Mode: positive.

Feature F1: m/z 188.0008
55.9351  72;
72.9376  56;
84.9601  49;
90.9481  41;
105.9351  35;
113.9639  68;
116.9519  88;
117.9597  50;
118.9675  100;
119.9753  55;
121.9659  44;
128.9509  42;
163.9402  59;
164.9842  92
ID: Reads as inorganic or metal-containing ion. Confidence 0.80. Eluted at 389 s.

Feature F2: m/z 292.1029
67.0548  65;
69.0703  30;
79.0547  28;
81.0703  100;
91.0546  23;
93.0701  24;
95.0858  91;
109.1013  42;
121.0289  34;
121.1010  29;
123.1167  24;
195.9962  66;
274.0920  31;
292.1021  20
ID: Likely formula C11H17NO8 ([M+H]+, ion C11H18NO8+). A better scan would help confirm this. Confidence 0.70. Eluted at 439 s.
Possible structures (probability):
- 5-N-Acetyl-2-deoxy-2,3-didehydro-neuraminic acid, CC(=O)NC1C(O)C=C(C(=O)O)OC1C(O)C(O)CO as [M+H]+: 0.13
- N-acetylneuraminate, CC(=O)NC1C(O)CC(O)(C(=O)O)OC1C(O)C(O)CO as [M+H-H2O]+: 0.04
- CC(=O)NC1C2CC(O)(OC1C(O)C(O)CO)C(=O)O2 as [M+H]+: 0.03
- not listed: 0.80

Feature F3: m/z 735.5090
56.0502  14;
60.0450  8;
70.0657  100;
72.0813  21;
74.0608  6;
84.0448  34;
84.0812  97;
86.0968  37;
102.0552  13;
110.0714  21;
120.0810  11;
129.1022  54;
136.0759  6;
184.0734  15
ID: Small ions: 86.0968 C5H12N+, 84.0812 C5H10N+, 70.0657 C4H8N+. Possible markers: 84.0812 (lysine or pipecolate immonium), 70.0657 (proline immonium). Eluted at 371 s.

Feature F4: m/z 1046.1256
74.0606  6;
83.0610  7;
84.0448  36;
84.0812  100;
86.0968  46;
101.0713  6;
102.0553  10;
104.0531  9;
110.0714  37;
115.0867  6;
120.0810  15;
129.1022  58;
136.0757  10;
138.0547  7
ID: Small ions: 110.0714 C5H8N3+, 86.0968 C5H12N+, 84.0812 C5H10N+. Possible markers: 110.0714 (histidine immonium), 86.0968 (leucine or isoleucine immonium), 84.0812 (lysine or pipecolate immonium). Eluted at 371 s.

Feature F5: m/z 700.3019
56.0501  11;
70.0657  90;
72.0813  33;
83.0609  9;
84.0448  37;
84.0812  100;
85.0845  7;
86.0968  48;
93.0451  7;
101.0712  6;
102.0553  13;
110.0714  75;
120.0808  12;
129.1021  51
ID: Small ions: 110.0714 C5H8N3+, 84.0812 C5H10N+, 70.0657 C4H8N+. Possible markers: 110.0714 (histidine immonium), 84.0812 (lysine or pipecolate immonium), 70.0657 (proline immonium). Eluted at 374 s.

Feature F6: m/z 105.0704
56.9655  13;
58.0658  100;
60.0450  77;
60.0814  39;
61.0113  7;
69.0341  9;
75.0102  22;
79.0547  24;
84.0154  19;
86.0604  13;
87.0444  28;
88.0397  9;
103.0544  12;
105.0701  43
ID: Ion formula probably C8H9+. Possibly formed in the source. Some main peaks are unassigned, so the spectrum may be mixed. Eluted at 416 s.

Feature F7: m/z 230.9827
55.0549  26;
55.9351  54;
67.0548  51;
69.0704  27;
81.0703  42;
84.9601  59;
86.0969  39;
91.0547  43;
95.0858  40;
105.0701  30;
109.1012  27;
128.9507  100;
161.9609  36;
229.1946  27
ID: Likely iron adduct ion: FeC6H9NO5+. A better scan would help confirm this. Confidence 0.88. Eluted at 410 s.

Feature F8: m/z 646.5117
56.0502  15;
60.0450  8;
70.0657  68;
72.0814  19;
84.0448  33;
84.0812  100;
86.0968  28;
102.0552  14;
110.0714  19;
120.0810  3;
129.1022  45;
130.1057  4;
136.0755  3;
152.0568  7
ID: Small ions: 84.0812 C5H10N+, 84.0448 C4H6NO+, 70.0657 C4H8N+. Possible markers: 84.0812 (lysine or pipecolate immonium), 84.0448 (glutamate or glutamine fragment), 70.0657 (proline immonium). Eluted at 376 s.

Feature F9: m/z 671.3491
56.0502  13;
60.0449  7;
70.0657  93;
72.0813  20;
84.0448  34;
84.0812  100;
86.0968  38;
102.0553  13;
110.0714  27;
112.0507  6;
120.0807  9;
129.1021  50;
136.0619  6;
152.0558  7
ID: Small ions: 86.0968 C5H12N+, 84.0812 C5H10N+, 70.0657 C4H8N+. Possible markers: 86.0968 (leucine or isoleucine immonium), 84.0812 (lysine or pipecolate immonium), 70.0657 (proline immonium). Eluted at 374 s.

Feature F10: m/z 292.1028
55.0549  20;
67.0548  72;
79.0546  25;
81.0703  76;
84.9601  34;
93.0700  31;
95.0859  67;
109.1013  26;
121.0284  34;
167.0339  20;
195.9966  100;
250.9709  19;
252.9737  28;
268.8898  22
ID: Ion formula C11H18NO8+; adduct and structure open. A better scan would help confirm this. Confidence 0.98. Eluted at 405 s.

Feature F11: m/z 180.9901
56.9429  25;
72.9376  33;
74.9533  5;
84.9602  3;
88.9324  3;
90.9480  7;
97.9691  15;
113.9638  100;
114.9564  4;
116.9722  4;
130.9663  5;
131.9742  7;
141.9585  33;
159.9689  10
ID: Reads as inorganic or metal-containing ion. Confidence 0.80. Eluted at 413 s.

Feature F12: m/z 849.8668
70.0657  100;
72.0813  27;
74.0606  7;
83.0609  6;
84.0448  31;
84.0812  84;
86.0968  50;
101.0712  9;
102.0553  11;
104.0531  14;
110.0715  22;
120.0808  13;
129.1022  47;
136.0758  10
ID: Small ions: 86.0968 C5H12N+, 84.0812 C5H10N+, 70.0657 C4H8N+. Possible markers: 86.0968 (leucine or isoleucine immonium), 84.0812 (lysine or pipecolate immonium), 70.0657 (proline immonium). Eluted at 368 s.

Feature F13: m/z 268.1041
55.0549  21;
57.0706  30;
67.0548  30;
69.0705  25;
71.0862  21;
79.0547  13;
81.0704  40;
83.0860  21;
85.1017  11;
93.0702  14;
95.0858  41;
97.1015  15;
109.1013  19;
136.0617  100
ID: Main product ions: 95.0858 C7H11+, 81.0704 C6H9+. Tentatively Adenosine, Nc1ncnc2c1ncn2C1OC(CO)C(O)C1O or a related isomer (C10H13N5O4, [M+H]+). Confidence 0.60. Eluted at 438 s.
Possible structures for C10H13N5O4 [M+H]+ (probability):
- Adenosine, Nc1ncnc2c1ncn2C1OC(CO)C(O)C1O: 0.34
- not listed: 0.66

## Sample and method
Organism: Mus musculus
Acquired on: Q Exactive Plus
Preparation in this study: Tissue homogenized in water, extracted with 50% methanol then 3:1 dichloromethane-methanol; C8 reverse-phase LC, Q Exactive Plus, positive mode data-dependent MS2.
Treatment: carnitine
Intestine segment position: C
Time: 10 days of treatment
Material: large intestine tissue
Health: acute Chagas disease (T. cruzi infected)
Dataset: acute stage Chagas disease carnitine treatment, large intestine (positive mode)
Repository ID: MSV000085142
